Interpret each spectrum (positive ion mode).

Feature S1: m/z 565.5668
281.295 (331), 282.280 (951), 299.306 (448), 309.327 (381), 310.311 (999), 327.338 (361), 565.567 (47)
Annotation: Composition C36H73N2O2+; not identified further. It comes off at 835 s.

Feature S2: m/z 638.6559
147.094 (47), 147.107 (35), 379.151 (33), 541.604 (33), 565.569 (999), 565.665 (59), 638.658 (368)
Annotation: Likely inorganic or metal-containing ion. Estimated probability 0.80. It comes off at 835 s.

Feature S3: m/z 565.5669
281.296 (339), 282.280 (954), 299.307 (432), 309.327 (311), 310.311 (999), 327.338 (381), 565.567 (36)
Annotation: Composition C36H73N2O2+; not identified further. It comes off at 836 s.

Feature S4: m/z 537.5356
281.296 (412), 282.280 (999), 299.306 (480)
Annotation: Composition C34H69N2O2+; not identified further. It comes off at 837 s.

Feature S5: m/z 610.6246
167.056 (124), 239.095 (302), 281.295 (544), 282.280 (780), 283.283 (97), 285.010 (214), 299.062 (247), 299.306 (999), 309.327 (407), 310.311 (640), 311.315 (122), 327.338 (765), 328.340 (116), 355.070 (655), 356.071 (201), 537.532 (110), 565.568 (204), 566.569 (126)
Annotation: Likely inorganic or metal-containing ion. A better scan would help confirm this. Estimated probability 0.78. It comes off at 837 s.

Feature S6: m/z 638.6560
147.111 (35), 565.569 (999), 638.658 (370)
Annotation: Likely inorganic or metal-containing ion. Estimated probability 0.80. It comes off at 837 s.

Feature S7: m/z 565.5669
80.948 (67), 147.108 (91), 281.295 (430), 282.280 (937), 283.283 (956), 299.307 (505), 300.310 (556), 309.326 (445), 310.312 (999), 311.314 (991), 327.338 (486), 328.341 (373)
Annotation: Composition C36H73N2O2+; not identified further. It comes off at 837 s.

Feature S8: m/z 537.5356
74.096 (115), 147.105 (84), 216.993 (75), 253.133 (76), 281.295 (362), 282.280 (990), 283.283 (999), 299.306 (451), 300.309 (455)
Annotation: Composition C34H69N2O2+; not identified further. It comes off at 838 s.

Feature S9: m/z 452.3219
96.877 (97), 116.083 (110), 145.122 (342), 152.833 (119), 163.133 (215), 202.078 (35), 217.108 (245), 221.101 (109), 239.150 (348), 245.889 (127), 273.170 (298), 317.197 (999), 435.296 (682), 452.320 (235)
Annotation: Best ion formula, uncertain: C22H46NO8+. It comes off at 838 s.

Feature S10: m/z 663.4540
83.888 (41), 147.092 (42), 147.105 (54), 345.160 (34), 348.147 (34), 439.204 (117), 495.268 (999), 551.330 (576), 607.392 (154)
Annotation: [M+H]+ of C42H63O4P, probably Tris(2,4-di-tert-butylphenyl)phosphate, CC(C)(C)c1ccc(OP(=O)(Oc2ccc(C(C)(C)C)cc2C(C)(C)C)Oc2ccc(C(C)(C)C)cc2C(C)(C)C)c(C(C)(C)C)c1. It comes off at 838 s.

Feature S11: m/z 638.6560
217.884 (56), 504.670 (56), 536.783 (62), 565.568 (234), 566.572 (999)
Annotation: Likely inorganic or metal-containing ion. Estimated probability 0.80. It comes off at 838 s.

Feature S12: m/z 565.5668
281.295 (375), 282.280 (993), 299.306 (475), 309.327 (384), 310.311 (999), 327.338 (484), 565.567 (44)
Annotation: Composition C36H73N2O2+; not identified further. It comes off at 839 s.

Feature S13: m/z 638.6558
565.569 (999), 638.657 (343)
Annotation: Likely inorganic or metal-containing ion. Estimated probability 0.65. It comes off at 839 s.

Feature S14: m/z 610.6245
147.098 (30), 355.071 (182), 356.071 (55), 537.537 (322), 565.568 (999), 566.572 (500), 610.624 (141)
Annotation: Likely inorganic or metal-containing ion. Estimated probability 0.80. It comes off at 840 s.

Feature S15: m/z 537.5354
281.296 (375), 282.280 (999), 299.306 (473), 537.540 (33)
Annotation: Composition C34H69N2O2+; not identified further. It comes off at 840 s.

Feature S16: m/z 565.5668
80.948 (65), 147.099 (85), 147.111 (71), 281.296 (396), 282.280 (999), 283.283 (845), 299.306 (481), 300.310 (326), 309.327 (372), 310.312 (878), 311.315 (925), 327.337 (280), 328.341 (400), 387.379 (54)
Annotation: Composition C36H73N2O2+; not identified further. It comes off at 840 s.

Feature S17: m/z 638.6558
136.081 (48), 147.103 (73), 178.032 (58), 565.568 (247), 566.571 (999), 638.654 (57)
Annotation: Likely inorganic or metal-containing ion. Estimated probability 0.80. It comes off at 840 s.

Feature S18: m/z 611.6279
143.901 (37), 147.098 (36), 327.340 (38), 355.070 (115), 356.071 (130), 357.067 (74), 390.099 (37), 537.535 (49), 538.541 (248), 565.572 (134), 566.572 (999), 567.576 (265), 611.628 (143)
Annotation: Likely inorganic or metal-containing ion. Estimated probability 0.80. It comes off at 841 s.

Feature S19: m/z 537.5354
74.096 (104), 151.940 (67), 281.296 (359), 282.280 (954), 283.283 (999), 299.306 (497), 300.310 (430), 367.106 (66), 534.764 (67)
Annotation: Composition C34H69N2O2+; not identified further. A better scan would help confirm this. It comes off at 841 s.

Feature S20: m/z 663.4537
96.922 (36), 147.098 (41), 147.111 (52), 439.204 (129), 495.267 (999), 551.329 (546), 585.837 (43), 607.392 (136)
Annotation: [M+H]+ of C42H63O4P, probably Tris(2,4-di-tert-butylphenyl)phosphate, CC(C)(C)c1ccc(OP(=O)(Oc2ccc(C(C)(C)C)cc2C(C)(C)C)Oc2ccc(C(C)(C)C)cc2C(C)(C)C)c(C(C)(C)C)c1. It comes off at 841 s.

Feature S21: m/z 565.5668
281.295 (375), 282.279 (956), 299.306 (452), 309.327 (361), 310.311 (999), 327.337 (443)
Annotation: Composition C36H73N2O2+; not identified further. Class: Fatty Acyls. Estimated probability 1.00. It comes off at 842 s.
Assigned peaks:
- 327.337 = C20H43N2O+
- 309.327 = C20H41N2+
- 282.279 = C18H36NO+
- 281.295 = C18H37N2+

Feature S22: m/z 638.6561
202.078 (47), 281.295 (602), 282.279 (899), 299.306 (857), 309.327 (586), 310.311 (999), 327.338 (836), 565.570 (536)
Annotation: Likely inorganic or metal-containing ion. A better scan would help confirm this. Estimated probability 0.78. It comes off at 843 s.

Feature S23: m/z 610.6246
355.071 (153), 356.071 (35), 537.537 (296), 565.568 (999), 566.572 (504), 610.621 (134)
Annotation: Likely inorganic or metal-containing ion. Estimated probability 0.80. It comes off at 843 s.

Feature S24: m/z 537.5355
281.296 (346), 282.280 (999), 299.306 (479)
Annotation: Composition C34H69N2O2+; not identified further. It comes off at 843 s.

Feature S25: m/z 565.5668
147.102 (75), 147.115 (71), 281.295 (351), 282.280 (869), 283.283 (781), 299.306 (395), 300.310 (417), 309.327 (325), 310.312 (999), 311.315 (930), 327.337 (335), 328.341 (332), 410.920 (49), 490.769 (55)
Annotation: Composition C36H73N2O2+; not identified further. It comes off at 843 s.

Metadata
Instrument: Orbitrap ID-X
Method: reverse phase, positive mode, MS/MS without DDA, Orbitrap ID-X
Run type: pooled QC
Study: Komagataella phaffii lipids RP IDX
Accession: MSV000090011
